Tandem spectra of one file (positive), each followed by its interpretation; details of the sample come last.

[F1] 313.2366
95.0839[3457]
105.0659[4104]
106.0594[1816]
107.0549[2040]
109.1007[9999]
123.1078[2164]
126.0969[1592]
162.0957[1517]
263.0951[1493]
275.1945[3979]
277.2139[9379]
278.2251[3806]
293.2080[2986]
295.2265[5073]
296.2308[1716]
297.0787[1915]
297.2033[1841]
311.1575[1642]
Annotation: Best ion formula, uncertain: C18H33O4+. Much of the strong signal is not assigned to this ion. Retention time: 15.6 min.

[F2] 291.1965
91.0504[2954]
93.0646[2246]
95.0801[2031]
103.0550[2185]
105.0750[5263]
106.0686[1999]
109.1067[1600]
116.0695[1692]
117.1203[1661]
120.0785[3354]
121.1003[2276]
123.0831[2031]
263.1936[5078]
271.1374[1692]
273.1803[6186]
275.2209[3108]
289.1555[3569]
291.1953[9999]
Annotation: Best ion formula, uncertain: C18H27O3+. A better scan would help confirm this. Much of the strong signal is not assigned to this ion. Retention time: 15.6 min.

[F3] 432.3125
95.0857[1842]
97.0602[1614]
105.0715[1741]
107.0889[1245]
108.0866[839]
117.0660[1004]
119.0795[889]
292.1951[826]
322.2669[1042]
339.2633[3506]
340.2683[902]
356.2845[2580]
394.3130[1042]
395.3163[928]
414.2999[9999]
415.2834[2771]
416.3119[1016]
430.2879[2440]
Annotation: Ion formula C26H42NO4+; adduct and structure open. Retention time: 15.4 min.

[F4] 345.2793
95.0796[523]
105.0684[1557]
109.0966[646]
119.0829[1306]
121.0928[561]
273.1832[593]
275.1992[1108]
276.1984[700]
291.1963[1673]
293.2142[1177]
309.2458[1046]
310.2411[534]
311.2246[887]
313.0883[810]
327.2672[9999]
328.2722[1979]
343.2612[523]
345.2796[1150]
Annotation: Ion formula C23H37O2+; adduct and structure open. A better scan would help confirm this. Retention time: 15.4 min.
Possible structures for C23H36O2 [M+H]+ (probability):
- Dimepregnen, CC(=O)C1C(C)CC2C3CC(C)C4=CC(O)CCC4(C)C3CCC21C 20%
- CC12CCC(O)CC1CCC1C2CCC23CCCC4(CO4)C2CCC13 6%
- C=CC1(O)CCC2(C)C(CCC3C2CCC2(C)C(C(C)=O)CCC32)C1 3%
- other 71%
Annotated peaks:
- m/z 105.0684 C8H9+
- m/z 273.1832 C18H25O2+ (loss of C5H12)
- m/z 275.1992 C18H27O2+ (loss of C5H10)
- m/z 327.2672 C23H35O+ (loss of H2O)
- m/z 345.2796 C23H37O2+ precursor

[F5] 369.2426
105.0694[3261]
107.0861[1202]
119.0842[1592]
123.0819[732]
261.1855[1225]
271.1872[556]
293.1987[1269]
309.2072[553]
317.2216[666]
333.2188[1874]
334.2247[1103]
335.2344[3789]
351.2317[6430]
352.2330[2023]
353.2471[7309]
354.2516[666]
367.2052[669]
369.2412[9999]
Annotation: Ion formula C24H33O3+; adduct and structure open. Retention time: 15.2 min.

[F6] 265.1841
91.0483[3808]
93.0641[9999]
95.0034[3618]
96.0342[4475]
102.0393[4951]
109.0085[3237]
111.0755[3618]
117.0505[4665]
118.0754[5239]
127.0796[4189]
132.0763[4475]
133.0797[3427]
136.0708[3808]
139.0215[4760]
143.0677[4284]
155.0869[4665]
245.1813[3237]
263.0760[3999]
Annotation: Unknown. Retention time: 15.1 min.

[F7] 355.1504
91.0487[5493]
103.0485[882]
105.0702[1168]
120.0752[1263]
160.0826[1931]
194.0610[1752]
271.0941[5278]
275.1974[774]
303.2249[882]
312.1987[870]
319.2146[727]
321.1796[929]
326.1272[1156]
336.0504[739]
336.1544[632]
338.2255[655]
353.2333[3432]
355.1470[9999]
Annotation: By mass alone: 105.0702 C8H9+. Retention time: 15.5 min.

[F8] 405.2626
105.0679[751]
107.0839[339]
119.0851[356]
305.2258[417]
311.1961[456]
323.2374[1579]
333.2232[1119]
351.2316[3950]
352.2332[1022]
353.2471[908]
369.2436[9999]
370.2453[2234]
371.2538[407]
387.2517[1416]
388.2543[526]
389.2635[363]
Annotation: Best ion formula, uncertain: C24H37O5+. A better scan would help confirm this. Retention time: 15.3 min.

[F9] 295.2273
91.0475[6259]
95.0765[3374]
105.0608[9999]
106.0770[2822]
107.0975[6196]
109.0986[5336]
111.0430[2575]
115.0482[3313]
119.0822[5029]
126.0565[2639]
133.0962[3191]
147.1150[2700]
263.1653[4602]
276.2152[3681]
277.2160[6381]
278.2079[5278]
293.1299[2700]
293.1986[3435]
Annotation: Ion formula C18H31O3+; adduct and structure open. Much of the strong signal is not assigned to this ion. Retention time: 15.6 min.

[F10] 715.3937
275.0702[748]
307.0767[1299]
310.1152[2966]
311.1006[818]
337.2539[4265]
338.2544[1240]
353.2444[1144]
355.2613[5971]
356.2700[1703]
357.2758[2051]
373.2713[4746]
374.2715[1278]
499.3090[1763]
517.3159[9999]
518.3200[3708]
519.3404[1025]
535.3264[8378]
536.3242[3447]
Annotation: Mass differences fit C6H12O6 to 535.3264. Retention time: 15.0 min.

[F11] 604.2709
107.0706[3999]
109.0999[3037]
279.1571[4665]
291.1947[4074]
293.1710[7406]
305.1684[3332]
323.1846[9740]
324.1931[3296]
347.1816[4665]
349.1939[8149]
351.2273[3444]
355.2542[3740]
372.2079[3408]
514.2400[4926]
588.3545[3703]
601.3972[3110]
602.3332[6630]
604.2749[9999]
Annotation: By mass alone: 109.0999 C8H13+. Retention time: 15.4 min.

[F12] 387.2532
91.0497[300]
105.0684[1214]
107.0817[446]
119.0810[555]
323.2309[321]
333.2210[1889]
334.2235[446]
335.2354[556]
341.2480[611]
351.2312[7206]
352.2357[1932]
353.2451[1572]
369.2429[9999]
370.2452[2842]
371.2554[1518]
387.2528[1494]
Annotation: Best ion formula, uncertain: C24H35O4+. This ion alone may not settle the call. Retention time: 15.2 min.

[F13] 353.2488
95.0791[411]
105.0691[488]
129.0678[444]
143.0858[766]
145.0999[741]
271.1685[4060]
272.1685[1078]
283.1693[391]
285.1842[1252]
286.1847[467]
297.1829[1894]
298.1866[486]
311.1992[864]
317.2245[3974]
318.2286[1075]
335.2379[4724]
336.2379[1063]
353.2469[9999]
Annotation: Ion formula C24H33O2+; adduct and structure open. Retention time: 15.0 min.
Annotated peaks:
- m/z 105.0691 C8H9+
- m/z 143.0858 C11H11+
- m/z 145.0999 C11H13+
- m/z 271.1685 C18H23O2+ (loss of C6H10)
- m/z 283.1693 C19H23O2+ (loss of C5H10)
- m/z 285.1842 C19H25O2+ (loss of C5H8)
- m/z 297.1829 C20H25O2+ (loss of C4H8)
- m/z 311.1992 C21H27O2+ (loss of C3H6)
- m/z 317.2245 C24H29+ (loss of 2 H2O)
- m/z 353.2469 C24H33O2+ precursor

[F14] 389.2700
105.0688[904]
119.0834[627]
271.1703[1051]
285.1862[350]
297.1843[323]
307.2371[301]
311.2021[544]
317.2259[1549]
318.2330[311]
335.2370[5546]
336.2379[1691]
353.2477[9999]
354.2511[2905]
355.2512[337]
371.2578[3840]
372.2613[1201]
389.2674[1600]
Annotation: Ion C24H37O4+, likely [M+H]+ of C24H36O4; structure open. Retention time: 15.0 min.

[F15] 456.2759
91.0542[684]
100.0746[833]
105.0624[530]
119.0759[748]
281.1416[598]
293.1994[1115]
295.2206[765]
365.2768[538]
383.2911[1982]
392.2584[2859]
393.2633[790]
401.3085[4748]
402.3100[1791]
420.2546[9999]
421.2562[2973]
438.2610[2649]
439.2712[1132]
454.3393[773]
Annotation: Best ion formula, uncertain: C27H38NO5+. Retention time: 15.5 min.

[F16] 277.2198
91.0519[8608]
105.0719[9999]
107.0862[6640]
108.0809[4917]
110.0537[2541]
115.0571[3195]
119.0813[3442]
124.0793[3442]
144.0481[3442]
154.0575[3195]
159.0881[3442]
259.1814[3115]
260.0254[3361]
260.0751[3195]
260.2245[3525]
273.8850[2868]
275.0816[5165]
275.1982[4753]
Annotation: Not annotated. Retention time: 15.6 min.

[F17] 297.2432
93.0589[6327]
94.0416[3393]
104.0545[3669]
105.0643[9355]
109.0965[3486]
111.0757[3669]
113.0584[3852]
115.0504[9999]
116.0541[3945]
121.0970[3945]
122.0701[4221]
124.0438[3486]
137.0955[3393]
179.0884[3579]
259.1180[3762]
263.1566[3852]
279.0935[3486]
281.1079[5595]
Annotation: Best ion formula, uncertain: C18H33O3+. Much of the strong signal is not assigned to this ion. Retention time: 15.0 min.

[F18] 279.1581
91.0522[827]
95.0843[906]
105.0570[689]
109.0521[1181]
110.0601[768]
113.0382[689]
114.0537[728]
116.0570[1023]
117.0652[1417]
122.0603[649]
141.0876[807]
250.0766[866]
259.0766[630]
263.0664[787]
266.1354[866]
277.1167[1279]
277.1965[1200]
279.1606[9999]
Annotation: By mass alone: 117.0652 C4H9N2O2+, 114.0537 C5H8NO2+, 95.0843 C7H11+. Retention time: 15.5 min.

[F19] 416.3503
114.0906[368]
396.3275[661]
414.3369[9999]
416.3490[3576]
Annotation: Ion formula C27H46NO2+; adduct and structure open. Retention time: 14.9 min.

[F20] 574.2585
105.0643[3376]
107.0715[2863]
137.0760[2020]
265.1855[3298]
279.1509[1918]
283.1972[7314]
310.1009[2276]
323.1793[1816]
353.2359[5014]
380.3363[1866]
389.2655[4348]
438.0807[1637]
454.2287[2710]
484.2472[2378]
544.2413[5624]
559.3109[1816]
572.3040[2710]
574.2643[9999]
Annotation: No annotation. Retention time: 15.1 min.

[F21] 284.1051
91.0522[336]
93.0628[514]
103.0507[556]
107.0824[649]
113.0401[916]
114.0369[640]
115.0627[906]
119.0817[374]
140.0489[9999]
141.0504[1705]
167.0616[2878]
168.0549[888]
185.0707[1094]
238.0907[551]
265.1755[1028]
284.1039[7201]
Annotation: Ranked ion formulas (unconfirmed): C13H19NO4P+ (score 0.28, explains 37%). Retention time: 15.4 min.

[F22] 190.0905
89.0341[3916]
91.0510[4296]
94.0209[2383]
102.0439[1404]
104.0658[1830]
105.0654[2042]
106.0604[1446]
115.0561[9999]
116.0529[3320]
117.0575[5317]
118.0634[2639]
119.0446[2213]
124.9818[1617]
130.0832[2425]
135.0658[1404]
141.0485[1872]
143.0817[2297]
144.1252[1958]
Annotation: Not annotated. Retention time: 14.9 min.

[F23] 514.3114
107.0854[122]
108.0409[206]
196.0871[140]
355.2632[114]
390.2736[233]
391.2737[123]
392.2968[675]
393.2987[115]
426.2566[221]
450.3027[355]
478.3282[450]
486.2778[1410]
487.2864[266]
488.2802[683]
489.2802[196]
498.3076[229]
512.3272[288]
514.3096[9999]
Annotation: Mass differences fit C2H4 to 486.2778. By mass alone: 107.0854 C8H11+. Retention time: 15.1 min.

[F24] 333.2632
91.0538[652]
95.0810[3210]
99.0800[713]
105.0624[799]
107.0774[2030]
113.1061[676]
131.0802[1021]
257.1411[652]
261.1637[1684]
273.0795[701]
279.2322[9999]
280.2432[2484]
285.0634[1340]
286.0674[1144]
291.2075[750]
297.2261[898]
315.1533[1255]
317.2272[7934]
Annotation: By mass alone: 131.0802 C5H11N2O2+, 113.1061 C6H13N2+, 99.0800 C6H11O+, 91.0538 C7H7+. Retention time: 15.0 min.

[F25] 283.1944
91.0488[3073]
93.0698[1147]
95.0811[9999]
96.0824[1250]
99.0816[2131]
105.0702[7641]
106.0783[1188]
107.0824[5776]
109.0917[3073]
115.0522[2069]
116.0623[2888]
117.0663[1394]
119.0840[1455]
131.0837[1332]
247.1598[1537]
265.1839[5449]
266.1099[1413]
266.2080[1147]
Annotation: By mass alone: 105.0702 C8H9+, 93.0698 C7H9+. Retention time: 15.1 min.

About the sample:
Sample origin: Microbacteriaceae
Acquired on: micrOTOF-Q II
Run details: medium: A1 liquid medium; insecticidal activity class: C; extract: ethyl acetate; material: bacterial culture extract; method: C18 reverse phase, ESI positive, micrOTOF-Q II; setting: marine, Antarctica
Project: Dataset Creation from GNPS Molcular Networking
Tags: Marine, Bacteria
MassIVE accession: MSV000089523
